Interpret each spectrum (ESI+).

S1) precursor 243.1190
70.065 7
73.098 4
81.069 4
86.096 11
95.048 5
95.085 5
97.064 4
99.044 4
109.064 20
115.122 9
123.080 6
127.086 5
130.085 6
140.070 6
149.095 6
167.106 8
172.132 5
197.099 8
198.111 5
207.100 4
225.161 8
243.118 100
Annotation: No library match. No confident formula. By mass alone: 127.086 C6H11N2O+, 81.069 C6H9+. Eluted at 3.0 min.

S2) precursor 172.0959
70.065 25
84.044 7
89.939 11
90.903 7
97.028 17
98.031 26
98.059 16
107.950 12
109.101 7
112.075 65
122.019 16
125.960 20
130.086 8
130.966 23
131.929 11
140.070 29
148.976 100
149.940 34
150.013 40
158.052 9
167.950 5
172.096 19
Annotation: Likely formula C8H13NO3 ([M+H]+, ion C8H14NO3+). Much of the strong signal is not assigned to this ion. Eluted at 3.1 min.

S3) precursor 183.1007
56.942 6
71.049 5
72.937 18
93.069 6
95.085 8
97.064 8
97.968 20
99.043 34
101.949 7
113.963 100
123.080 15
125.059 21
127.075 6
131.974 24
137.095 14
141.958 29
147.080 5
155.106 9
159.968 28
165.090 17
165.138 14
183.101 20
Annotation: Ion formula C10H15O3+; adduct and structure open. Possibly formed in the source. Much of the strong signal is not assigned to this ion. Eluted at 3.1 min.

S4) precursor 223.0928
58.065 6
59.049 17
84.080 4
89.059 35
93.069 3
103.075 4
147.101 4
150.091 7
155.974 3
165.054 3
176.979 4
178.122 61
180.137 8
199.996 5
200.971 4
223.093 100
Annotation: Ion formula probably C10H16NaO4+. This scan alone may not settle the call. Eluted at 3.1 min.

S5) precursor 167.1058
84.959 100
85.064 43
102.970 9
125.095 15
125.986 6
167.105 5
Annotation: Ion formula C10H15O2+; adduct and structure open. This ion alone may not settle the call. Much of the strong signal is not assigned to this ion. Eluted at 3.1 min.

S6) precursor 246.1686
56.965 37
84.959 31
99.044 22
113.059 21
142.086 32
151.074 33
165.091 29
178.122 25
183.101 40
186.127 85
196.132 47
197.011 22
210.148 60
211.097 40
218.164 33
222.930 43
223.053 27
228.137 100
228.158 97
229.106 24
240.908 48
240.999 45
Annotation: Ion formula C12H24NO4+; adduct and structure open. This scan alone may not settle the call. Eluted at 3.1 min.

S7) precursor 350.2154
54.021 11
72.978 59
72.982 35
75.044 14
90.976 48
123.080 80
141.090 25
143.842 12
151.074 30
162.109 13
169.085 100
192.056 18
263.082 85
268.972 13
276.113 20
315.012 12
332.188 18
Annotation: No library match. No confident formula. By mass alone: 123.080 C8H11O+, 75.044 C3H7O2+. Eluted at 3.2 min.

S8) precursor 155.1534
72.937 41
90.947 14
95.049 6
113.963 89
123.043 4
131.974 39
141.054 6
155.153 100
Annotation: Ion formula probably C9H19N2+. This scan alone may not settle the call. Much of the strong signal is not assigned to this ion. Eluted at 3.2 min.

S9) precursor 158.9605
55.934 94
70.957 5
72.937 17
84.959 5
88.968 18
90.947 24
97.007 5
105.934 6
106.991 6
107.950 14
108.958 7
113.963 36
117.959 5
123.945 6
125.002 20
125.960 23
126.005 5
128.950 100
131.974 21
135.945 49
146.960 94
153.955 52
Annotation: Reads as inorganic or metal-containing ion. Confidence 0.80. Eluted at 3.2 min.

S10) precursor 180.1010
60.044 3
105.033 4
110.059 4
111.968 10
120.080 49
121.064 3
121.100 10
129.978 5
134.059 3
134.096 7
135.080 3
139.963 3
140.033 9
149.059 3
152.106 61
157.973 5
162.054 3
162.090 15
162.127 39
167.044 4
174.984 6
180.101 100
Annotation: Likely formula C10H13NO2 ([M+H]+, ion C10H14NO2+). Confidence 0.73. Eluted at 3.3 min.
Possible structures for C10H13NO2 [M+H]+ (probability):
- fusaric acid, CCCCc1ccc(C(=O)O)nc1 (0.35)
- other (0.65)
Fragment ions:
- 60.044 C2H6NO+ (C8H8O lost)
- 105.033 C7H5O+ (C3H9NO lost)
- 110.059 C6H8NO+ (C4H6O lost)
- 120.080 C8H10N+ (C2H4O2 lost)
- 121.064 C8H9O+ (C2H5NO lost)
- 121.100 C9H13+ (CHNO2 lost)
- 134.059 C8H8NO+ (C2H6O lost)
- 134.096 C9H12N+ (CH2O2 lost)
- 135.080 C9H11O+ (CH3NO lost)
- 149.059 C9H9O2+ (CH5N lost)
- 152.106 C9H14NO+ (CO lost)
- 162.090 C10H12NO+ (H2O lost)
- 180.101 C10H14NO2+ (precursor)

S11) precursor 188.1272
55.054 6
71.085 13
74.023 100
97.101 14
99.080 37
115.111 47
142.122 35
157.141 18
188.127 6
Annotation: [M+H]+ of C9H17NO3; best candidate, uncertain: 2-amino-4-oxononanoic acid, CCCCCC(=O)CC(N)C(=O)O. Likely class: Carboxylic acids and derivatives. Confidence 0.69. Eluted at 3.3 min.
Possible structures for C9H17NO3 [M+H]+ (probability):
- 2-amino-4-oxononanoic acid, CCCCCC(=O)CC(N)C(=O)O (0.69)
- other (0.31)
Fragment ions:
- 55.054 C4H7+ (C5H11NO3 lost)
- 71.085 C5H11+ (C4H7NO3 lost)
- 74.023 C2H4NO2+ (C7H14O lost)
- 97.101 C7H13+ (C2H5NO3 lost)
- 99.080 C6H11O+ (C3H7NO2 lost)
- 115.111 C7H15O+ (C2H3NO2 lost)
- 142.122 C8H16NO+ (CH2O2 lost)
- 188.127 C9H18NO3+ (precursor)

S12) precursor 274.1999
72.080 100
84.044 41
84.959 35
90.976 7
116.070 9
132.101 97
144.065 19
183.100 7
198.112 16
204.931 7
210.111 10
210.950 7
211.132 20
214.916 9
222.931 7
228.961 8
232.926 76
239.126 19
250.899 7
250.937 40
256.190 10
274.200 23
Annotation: Likely formula C14H27NO4 ([M+H]+, ion C14H28NO4+). This scan alone may not settle the call. Confidence 0.74. Eluted at 3.3 min.
Fragment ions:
- 72.080 C4H10N+
- 84.044 C4H6NO+ (C10H22O3 lost)
- 116.070 C5H10NO2+ (C9H18O2 lost)
- 132.101 C6H14NO2+ (C8H14O2 lost)
- 144.065 C6H10NO3+ (C8H18O lost)
- 211.132 C12H19O3+ (C2H9NO lost)
- 256.190 C14H26NO3+ (H2O lost)
- 274.200 C14H28NO4+ (precursor)

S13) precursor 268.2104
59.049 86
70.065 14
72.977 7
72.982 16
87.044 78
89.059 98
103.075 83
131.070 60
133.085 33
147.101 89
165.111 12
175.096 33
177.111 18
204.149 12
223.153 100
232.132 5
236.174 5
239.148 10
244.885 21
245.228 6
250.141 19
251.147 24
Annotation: Likely formula C12H26O5 ([M+NH4]+, ion C12H30NO5+). Confidence 0.79. Eluted at 3.4 min.
Fragment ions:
- 59.049 C3H7O+
- 87.044 C4H7O2+ (C8H23NO3 lost)
- 89.059 C4H9O2+ (C8H21NO3 lost)
- 103.075 C5H11O2+ (C7H19NO3 lost)
- 131.070 C6H11O3+ (C6H19NO2 lost)
- 133.085 C6H13O3+ (C6H17NO2 lost)
- 147.101 C7H15O3+ (C5H15NO2 lost)
- 165.111 C7H17O4+ (C5H13NO lost)
- 223.153 C10H23O5+ (C2H7N lost)

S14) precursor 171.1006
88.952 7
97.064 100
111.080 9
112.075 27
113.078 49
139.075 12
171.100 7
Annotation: Likely formula C9H14O3 ([M+H]+, ion C9H15O3+). Confidence 0.88. Eluted at 3.5 min.
Fragment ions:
- 97.064 C6H9O+ (C3H6O2 lost)
- 111.080 C7H11O+ (C2H4O2 lost)
- 139.075 C8H11O2+ (CH4O lost)
- 171.100 C9H15O3+ (precursor)

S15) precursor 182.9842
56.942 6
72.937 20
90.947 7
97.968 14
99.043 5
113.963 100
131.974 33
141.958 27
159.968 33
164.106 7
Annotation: Probably not a sample metabolite as such: iron adduct ion, FeC5H7N2O2+. Confidence 0.93. Eluted at 3.5 min.

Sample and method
Source given for the study: environmental samples
Material: algae extract
Extract: PPL solid-phase extraction
Method: laboratory 30
Title: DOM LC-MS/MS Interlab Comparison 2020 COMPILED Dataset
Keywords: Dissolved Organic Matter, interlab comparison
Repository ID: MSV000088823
